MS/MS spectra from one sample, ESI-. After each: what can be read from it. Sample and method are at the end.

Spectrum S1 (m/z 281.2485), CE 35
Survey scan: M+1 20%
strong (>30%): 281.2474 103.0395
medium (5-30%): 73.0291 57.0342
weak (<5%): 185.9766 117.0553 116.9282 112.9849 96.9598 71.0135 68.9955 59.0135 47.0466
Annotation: Best ion formula, uncertain: C18H33O2-. Possibly formed in the source. Some main peaks are unassigned, so the spectrum may be mixed. Eluted at 331 s.

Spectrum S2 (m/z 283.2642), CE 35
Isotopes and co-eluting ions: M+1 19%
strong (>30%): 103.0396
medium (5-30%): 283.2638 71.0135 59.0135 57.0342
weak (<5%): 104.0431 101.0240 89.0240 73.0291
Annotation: Best ion formula, uncertain: C18H35O2-. Some main peaks are unassigned, so the spectrum may be mixed. Eluted at 332 s.

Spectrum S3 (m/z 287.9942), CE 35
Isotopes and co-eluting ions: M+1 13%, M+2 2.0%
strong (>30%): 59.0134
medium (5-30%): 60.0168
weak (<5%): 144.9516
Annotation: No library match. Formula candidates: C8H8N3O5P2-, score 0.41. Fragments with one fitting formula: 59.0134 C2H3O2-. Eluted at 333 s.

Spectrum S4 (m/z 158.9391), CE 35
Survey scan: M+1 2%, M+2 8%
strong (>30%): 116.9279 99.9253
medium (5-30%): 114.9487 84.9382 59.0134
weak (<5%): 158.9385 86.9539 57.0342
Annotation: Likely inorganic or metal-containing ion. Eluted at 333 s.

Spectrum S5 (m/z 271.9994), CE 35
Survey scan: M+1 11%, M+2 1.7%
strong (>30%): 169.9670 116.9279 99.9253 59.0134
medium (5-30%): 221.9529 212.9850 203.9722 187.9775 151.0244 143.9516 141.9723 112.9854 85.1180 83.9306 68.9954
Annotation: Likely inorganic or metal-containing ion. Eluted at 335 s.

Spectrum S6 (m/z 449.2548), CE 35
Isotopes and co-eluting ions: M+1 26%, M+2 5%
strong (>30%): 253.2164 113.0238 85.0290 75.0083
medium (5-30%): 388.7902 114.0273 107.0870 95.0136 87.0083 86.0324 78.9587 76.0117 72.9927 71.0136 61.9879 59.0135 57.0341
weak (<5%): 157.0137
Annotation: Ion C25H37O7-, likely [M-H]- of C25H38O7; structure open. A better scan would help confirm this. Eluted at 335 s.
Peak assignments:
  m/z 57.0341 C3H5O-
  m/z 59.0135 C2H3O2-
  m/z 71.0136 C3H3O2-
  m/z 72.9927 C2HO3-
  m/z 75.0083 C2H3O3-
  m/z 85.0290 C4H5O2-
  m/z 87.0083 C3H3O3-
  m/z 95.0136 C5H3O2-
  m/z 107.0870 C8H11-
  m/z 113.0238 C5H5O3-
  m/z 157.0137 C6H5O5-
  m/z 253.2164 C16H29O2-
Ranked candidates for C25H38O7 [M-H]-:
  0.36 CC12C=CCC1C1CCC3CC(OC4OC(C(=O)O)C(O)C(O)C4O)CCC3(C)C1CC2
  0.64 none of these

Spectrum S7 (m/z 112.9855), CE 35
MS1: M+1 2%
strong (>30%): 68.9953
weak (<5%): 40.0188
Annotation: Tentatively Trifluoroacetic acid, O=C(O)C(F)(F)F or a related isomer (C2HF3O2, [M-H]-). Class: Carboxylic acids and derivatives. Eluted at 336 s.
Peak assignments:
  m/z 68.9953 CF3- (loss of CO2)
Ranked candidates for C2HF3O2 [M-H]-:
  0.49 Trifluoroacetic acid, O=C(O)C(F)(F)F
  0.51 none of these

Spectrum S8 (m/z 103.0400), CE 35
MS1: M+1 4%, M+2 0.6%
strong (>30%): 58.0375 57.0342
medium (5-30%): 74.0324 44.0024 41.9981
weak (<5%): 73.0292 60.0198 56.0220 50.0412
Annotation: Composition C4H7O3-; not identified further. Some main peaks are unassigned, so the spectrum may be mixed. Eluted at 336 s.

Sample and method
Organism: Homo sapiens
MS platform: Thermo Orbitrap Fusion Lumos Tribrid
Preparation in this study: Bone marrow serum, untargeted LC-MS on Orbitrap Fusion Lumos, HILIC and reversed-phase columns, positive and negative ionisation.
Sample: material: bone marrow serum; time: day 28 after CAR T infusion; clinical group: leukemia, short-term responder to CD19 CAR T therapy; treatment: CD19 CAR T cell therapy; method: HILIC negative
Data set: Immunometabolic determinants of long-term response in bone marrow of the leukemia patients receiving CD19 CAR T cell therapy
